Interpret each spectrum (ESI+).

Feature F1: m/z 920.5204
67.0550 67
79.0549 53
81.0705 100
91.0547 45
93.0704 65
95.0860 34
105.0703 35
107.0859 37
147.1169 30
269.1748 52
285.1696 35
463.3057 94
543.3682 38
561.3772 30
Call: C45H78NO18+; most likely C45H74O18 as [M+NH4]+. No structure assigned. (p = 0.87). Energy setting: 27.5.
Assigned peaks: 67.0550 C5H7+ | 79.0549 C6H7+ | 81.0705 C6H9+ | 91.0547 C7H7+ | 93.0704 C7H9+ | 95.0860 C7H11+ | 105.0703 C8H9+ | 107.0859 C8H11+ | 147.1169 C11H15+ | 269.1748 C15H25O4+ | 285.1696 C15H25O5+ | 463.3057 C27H43O6+ | 543.3682 C33H51O6+

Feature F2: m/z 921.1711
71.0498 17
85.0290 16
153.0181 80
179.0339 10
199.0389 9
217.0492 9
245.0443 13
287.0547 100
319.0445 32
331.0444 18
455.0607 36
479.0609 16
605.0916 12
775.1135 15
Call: Neutral losses: C6H10O4 to 775.1135. Formula: undetermined. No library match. Energy setting: 27.5.

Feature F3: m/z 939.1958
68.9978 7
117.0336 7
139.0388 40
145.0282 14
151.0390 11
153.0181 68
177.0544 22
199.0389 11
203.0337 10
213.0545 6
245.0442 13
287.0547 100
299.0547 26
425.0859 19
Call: Small ions: 139.0388 C7H7O3+. Formula: undetermined. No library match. Energy setting: 27.5.

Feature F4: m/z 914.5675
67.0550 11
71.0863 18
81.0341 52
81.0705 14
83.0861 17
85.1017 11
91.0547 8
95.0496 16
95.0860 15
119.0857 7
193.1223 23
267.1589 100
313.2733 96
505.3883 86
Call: Small ions: 119.0857 C9H11+, 95.0860 C7H11+, 95.0496 C6H7O+, 91.0547 C7H7+, 85.1017 C6H13+. Formula: undetermined. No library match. Energy setting: 27.5.

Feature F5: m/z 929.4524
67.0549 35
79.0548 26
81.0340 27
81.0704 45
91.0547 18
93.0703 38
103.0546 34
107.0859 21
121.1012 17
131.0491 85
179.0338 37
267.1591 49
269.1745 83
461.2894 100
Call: Small ions: 121.1012 C9H13+, 107.0859 C8H11+, 103.0546 C8H7+, 93.0703 C7H9+, 91.0547 C7H7+, 81.0340 C5H5O+. Formula: undetermined. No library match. Energy setting: 27.5.

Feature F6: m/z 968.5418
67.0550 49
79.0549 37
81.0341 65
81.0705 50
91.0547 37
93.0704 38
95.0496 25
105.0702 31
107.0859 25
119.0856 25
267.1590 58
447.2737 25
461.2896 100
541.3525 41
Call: Small ions: 119.0856 C9H11+, 107.0859 C8H11+, 105.0702 C8H9+, 95.0496 C6H7O+, 93.0704 C7H9+, 91.0547 C7H7+. Formula: undetermined. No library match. Energy setting: 27.5.

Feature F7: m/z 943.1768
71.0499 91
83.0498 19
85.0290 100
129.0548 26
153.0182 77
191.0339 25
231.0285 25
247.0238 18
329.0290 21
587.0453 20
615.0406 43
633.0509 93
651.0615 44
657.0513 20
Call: C42H39O25+; most likely C42H38O25 as [M+H]+. No structure assigned. (p = 0.78). Energy setting: 27.5.
Assigned peaks: 71.0499 C4H7O+ | 83.0498 C5H7O+ | 85.0290 C4H5O2+ | 129.0548 C6H9O3+ | 153.0182 C7H5O4+ | 191.0339 C10H7O4+ | 231.0285 C12H7O5+ | 247.0238 C12H7O6+ | 329.0290 C16H9O8+ | 587.0453 C29H15O14+ | 633.0509 C30H17O16+ | 651.0615 C30H19O17+ | 657.0513 C32H17O16+

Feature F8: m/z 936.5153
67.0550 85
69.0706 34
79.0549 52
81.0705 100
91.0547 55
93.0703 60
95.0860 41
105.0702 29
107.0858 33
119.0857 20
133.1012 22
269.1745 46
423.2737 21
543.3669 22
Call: Ion formula probably C45H78NO19+. (p = 0.63). Energy setting: 27.5.
Assigned peaks: 67.0550 C5H7+ | 69.0706 C5H9+ | 79.0549 C6H7+ | 81.0705 C6H9+ | 91.0547 C7H7+ | 93.0703 C7H9+ | 95.0860 C7H11+ | 105.0702 C8H9+ | 107.0858 C8H11+ | 119.0857 C9H11+ | 133.1012 C10H13+ | 269.1745 C15H25O4+ | 423.2737 C24H39O6+ | 543.3669 C33H51O6+

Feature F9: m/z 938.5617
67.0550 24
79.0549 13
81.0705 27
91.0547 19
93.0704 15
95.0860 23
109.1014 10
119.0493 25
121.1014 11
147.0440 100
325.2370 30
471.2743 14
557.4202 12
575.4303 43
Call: Small ions: 121.1014 C9H13+, 109.1014 C8H13+, 95.0860 C7H11+, 93.0704 C7H9+, 91.0547 C7H7+. Formula: undetermined. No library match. Energy setting: 27.5.

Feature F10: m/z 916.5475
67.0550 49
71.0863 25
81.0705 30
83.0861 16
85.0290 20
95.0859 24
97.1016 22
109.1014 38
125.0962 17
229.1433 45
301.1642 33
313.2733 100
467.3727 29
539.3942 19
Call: Small ions: 125.0962 C8H13O+, 109.1014 C8H13+, 97.1016 C7H13+, 95.0859 C7H11+. Formula: undetermined. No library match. Energy setting: 27.5.

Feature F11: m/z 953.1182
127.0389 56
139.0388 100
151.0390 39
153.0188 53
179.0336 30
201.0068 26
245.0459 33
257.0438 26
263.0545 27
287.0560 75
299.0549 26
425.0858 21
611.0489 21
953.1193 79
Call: Small ions: 139.0388 C7H7O3+, 127.0389 C6H7O3+. Formula: undetermined. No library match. Energy setting: 27.5.

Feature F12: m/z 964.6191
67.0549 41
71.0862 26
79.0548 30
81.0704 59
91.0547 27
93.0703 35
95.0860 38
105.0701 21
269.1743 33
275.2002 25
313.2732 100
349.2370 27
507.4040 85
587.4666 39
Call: Small ions: 105.0701 C8H9+, 95.0860 C7H11+, 93.0703 C7H9+, 91.0547 C7H7+. Formula: undetermined. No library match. Energy setting: 27.5.

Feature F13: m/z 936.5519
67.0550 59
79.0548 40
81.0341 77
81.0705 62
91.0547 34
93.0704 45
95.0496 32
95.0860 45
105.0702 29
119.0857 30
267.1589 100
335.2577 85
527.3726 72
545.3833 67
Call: Small ions: 119.0857 C9H11+, 105.0702 C8H9+, 95.0860 C7H11+, 95.0496 C6H7O+, 93.0704 C7H9+, 91.0547 C7H7+. Formula: undetermined. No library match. Energy setting: 27.5.

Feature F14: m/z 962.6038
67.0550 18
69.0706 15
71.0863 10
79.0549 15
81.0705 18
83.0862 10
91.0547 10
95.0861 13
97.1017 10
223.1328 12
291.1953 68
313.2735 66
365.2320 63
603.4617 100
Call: Ion formula probably C49H88NO17+. (p = 0.56). Energy setting: 27.5.
Assigned peaks: 67.0550 C5H7+ | 69.0706 C5H9+ | 71.0863 C5H11+ | 79.0549 C6H7+ | 81.0705 C6H9+ | 83.0862 C6H11+ | 91.0547 C7H7+ | 95.0861 C7H11+ | 97.1017 C7H13+ | 223.1328 C13H19O3+ | 291.1953 C18H27O3+ | 313.2735 C19H37O3+ | 365.2320 C21H33O5+ | 603.4617 C37H63O6+

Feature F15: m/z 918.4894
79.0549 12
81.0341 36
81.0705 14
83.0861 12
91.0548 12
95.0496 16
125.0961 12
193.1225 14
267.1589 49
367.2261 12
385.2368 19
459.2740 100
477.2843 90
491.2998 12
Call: Small ions: 125.0961 C8H13O+, 95.0496 C6H7O+, 91.0548 C7H7+. Formula: undetermined. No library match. Energy setting: 27.5.

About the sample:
Organism listed for the study: Morella rubra
Acquired on: Q Exactive
Dataset: Reference metabolome of Morella rubra, several tissues, redundant spectra removed
